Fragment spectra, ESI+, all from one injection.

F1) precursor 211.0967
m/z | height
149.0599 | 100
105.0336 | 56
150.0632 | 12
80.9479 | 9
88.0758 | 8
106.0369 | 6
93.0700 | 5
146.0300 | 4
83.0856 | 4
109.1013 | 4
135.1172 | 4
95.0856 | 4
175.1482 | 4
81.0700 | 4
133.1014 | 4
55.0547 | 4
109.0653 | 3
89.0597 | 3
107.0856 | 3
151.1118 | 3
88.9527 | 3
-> Likely 2-(2-Hydroxyethoxy)ethyl benzoate, O=C(OCCOCCO)c1ccccc1 (C11H14O4, [M+H]+). Retention time: 259 s.
Structure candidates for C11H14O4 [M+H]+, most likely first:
2-(2-Hydroxyethoxy)ethyl benzoate, O=C(OCCOCCO)c1ccccc1 (72%)
none of these (28%)

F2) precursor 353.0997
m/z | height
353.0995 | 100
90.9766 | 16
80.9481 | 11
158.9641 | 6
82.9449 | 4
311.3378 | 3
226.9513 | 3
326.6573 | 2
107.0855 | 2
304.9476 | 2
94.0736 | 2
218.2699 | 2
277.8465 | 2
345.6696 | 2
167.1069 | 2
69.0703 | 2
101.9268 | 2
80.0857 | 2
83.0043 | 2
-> The ion is C18H18NaO6+. Another ion of the same compound would help confirm this. Retention time: 260 s.

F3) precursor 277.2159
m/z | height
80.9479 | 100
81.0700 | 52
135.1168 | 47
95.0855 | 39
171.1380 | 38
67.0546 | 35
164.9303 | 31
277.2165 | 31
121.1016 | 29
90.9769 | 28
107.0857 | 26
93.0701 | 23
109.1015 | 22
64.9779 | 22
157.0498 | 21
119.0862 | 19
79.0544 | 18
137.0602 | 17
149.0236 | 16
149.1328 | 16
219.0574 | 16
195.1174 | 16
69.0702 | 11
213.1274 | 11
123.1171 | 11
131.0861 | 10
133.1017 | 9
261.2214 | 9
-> Main product ions: 171.1380 C10H19O2+, 135.1168 C10H15+, 95.0855 C7H11+, 81.0700 C6H9+. The ion is C18H29O2+. Retention time: 261 s.

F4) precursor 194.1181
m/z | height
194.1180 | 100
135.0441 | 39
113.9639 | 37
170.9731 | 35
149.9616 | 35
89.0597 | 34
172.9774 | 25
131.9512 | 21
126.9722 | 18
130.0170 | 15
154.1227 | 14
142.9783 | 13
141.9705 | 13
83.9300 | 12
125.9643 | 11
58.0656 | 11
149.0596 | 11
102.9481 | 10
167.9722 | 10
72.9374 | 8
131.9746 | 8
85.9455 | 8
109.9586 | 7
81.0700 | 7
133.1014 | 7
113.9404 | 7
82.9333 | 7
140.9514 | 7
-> Losses from the precursor: C2H7N to 149.0596, C3H9N to 135.0441. Tentative composition C11H16NO2+. This scan alone may not settle the call. Some main peaks are unassigned, so the spectrum may be mixed. Retention time: 261 s.

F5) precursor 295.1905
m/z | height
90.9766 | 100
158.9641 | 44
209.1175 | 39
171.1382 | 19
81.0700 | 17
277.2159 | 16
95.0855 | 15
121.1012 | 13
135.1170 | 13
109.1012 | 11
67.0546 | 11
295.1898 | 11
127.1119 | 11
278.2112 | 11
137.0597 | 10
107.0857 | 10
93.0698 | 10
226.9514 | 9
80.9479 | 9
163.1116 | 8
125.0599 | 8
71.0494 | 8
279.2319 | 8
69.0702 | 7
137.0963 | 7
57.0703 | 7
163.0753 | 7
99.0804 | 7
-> Peaks explained: 209.1175 C12H17O3+, 171.1382 C10H19O2+, 135.1170 C10H15+, 121.1012 C9H13+, 95.0855 C7H11+, 81.0700 C6H9+. Tentative composition C17H27O4+. Retention time: 262 s.

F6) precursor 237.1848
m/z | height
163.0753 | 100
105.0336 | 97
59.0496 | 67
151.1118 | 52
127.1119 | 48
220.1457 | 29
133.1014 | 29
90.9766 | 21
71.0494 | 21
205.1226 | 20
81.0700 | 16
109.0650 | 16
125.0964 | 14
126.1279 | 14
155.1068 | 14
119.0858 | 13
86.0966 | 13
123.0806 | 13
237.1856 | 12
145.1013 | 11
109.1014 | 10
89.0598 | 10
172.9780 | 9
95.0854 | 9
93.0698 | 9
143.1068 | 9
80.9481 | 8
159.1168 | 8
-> Fragments with one fitting formula: 151.1118 C10H15O+, 127.1119 C8H15O+, 59.0496 C3H7O+. Retention time: 264 s.

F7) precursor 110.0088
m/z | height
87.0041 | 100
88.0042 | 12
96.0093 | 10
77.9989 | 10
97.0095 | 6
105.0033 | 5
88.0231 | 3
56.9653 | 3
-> Reads as magnesium adduct ion (MgC3H4NO2+). Retention time: 264 s.

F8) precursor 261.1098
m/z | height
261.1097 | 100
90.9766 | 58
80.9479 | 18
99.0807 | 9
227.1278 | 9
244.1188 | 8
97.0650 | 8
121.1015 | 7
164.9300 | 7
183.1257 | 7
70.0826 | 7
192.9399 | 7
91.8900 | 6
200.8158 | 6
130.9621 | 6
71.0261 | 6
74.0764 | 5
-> Reads as inorganic or metal-containing ion. This scan alone may not settle the call. Retention time: 265 s.

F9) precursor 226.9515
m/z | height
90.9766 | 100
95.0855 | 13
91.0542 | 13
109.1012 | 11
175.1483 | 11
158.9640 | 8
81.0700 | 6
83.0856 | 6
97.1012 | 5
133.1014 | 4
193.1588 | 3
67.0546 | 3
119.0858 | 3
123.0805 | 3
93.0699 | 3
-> Reads as salt cluster ion (C3H3O6Na4+). Retention time: 265 s.

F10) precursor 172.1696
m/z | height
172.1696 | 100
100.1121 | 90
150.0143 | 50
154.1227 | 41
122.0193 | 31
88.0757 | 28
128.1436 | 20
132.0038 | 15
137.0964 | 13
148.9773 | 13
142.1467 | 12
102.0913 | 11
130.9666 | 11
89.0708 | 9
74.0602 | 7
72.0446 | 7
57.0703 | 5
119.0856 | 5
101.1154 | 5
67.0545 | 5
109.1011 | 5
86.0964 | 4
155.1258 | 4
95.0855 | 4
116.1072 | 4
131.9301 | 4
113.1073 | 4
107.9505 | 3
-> Fragments: 128.1436 C8H18N+, 102.0913 C5H12NO+, 100.1121 C6H14N+, 88.0757 C4H10NO+. Ion C10H22NO+, likely [M+H]+ of C10H21NO; structure open. Retention time: 266 s.

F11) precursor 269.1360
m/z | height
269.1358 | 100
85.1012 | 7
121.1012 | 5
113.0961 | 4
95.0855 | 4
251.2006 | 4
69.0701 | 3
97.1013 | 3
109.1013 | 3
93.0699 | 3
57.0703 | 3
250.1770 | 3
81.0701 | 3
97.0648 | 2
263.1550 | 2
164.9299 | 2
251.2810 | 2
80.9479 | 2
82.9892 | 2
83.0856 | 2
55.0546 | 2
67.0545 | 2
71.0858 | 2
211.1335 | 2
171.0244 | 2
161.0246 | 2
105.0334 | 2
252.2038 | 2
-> Tentatively dibutyl (s)-malate, CCCCOC(=O)CC(O)C(=O)OCCCC (C12H22O5, [M+Na]+). Another ion of the same compound would help confirm this. Retention time: 267 s.

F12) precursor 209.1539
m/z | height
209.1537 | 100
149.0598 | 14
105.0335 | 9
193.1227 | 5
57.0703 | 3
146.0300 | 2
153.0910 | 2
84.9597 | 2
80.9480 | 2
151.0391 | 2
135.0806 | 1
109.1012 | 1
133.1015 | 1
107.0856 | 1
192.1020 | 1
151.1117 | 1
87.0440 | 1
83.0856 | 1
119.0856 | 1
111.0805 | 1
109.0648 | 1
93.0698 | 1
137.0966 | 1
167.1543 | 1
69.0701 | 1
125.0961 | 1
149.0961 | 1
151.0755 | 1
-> Losses from the precursor: C4H8 to 153.0910. Fragment formulas: 193.1227 C12H17O2+, 153.0910 C9H13O2+, 105.0335 C7H5O+, 57.0703 C4H9+. Tentative composition C13H21O2+. Retention time: 267 s.

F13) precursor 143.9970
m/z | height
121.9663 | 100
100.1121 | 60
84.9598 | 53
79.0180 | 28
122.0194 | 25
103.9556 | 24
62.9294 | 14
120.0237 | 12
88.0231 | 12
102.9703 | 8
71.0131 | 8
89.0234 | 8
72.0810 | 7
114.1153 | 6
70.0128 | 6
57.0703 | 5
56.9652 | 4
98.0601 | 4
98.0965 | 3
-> Fragments with one fitting formula: 79.0180 C5H3O+, 71.0131 C3H3O2+. Retention time: 268 s.

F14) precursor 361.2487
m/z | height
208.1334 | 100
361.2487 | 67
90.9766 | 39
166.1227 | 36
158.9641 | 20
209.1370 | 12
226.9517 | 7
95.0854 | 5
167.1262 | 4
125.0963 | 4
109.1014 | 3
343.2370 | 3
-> Tentative composition C21H33N2O3+. This scan alone may not settle the call. Retention time: 268 s.

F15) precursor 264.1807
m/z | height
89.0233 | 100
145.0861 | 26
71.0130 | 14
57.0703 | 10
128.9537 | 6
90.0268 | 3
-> Fragments: 145.0861 C7H13O3+, 89.0233 C3H5O3+, 71.0130 C3H3O2+, 57.0703 C4H9+. Likely dibutyl (s)-malate, CCCCOC(=O)CC(O)C(=O)OCCCC (C12H22O5, [M+NH4]+). Retention time: 268 s.
Structure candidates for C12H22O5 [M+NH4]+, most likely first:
dibutyl (s)-malate, CCCCOC(=O)CC(O)C(=O)OCCCC (73%)
none of these (27%)

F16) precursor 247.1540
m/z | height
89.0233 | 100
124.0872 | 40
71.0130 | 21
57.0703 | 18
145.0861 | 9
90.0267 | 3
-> Assigned ions: 89.0233 C3H5O3+, 71.0130 C3H3O2+. Tentatively dibutyl (s)-malate, CCCCOC(=O)CC(O)C(=O)OCCCC (C12H22O5, [M+H]+). Retention time: 269 s.
Structure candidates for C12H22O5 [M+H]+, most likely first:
dibutyl (s)-malate, CCCCOC(=O)CC(O)C(=O)OCCCC (67%)
none of these (33%)

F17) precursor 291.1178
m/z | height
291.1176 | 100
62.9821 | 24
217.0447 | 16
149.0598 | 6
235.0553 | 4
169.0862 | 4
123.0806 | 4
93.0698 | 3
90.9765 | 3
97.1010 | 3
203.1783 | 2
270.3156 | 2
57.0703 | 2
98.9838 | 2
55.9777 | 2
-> Losses from the precursor: C4H8 to 235.0553. Fragments with one fitting formula: 123.0806 C8H11O+, 97.1010 C7H13+, 93.0698 C7H9+. Retention time: 269 s.

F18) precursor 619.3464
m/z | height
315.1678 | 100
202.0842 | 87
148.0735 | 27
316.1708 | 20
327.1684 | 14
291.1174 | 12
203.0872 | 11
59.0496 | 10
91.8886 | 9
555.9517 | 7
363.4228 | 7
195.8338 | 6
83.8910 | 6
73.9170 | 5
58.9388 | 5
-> Assigned ions: 327.1684 C17H24N2NaO3+, 315.1678 C16H24N2NaO3+, 202.0842 C10H13NNaO2+, 148.0735 C7H11NNaO+. Likely Stercobilinogen, CCC1C(=O)NC(Cc2[nH]c(Cc3[nH]c(CC4NC(=O)C(C)C4CC)c(C)c3CCC(=O)O)c(CCC(=O)O)c2C)C1C (C33H48N4O6, [M+Na]+). Retention time: 270 s.
Structure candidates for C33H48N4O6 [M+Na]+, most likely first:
Stercobilinogen, CCC1C(=O)NC(Cc2[nH]c(Cc3[nH]c(CC4NC(=O)C(C)C4CC)c(C)c3CCC(=O)O)c(CCC(=O)O)c2C)C1C (75%)
none of these (25%)

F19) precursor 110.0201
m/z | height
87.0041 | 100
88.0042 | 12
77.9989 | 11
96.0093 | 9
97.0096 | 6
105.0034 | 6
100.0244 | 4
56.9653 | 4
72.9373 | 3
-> Reads as magnesium adduct ion (MgC2H4N3O+). This scan alone may not settle the call. Retention time: 271 s.

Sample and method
Organism or sample type: Homo sapiens
MS platform: Q Exactive
Study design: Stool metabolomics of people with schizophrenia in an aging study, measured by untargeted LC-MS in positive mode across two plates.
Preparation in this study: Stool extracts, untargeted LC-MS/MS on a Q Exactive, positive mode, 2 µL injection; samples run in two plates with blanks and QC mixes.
Method: positive mode, Q Exactive
Material: stool
Clinical group: schizophrenia
Project: Schizophrenia and aging study
Accession: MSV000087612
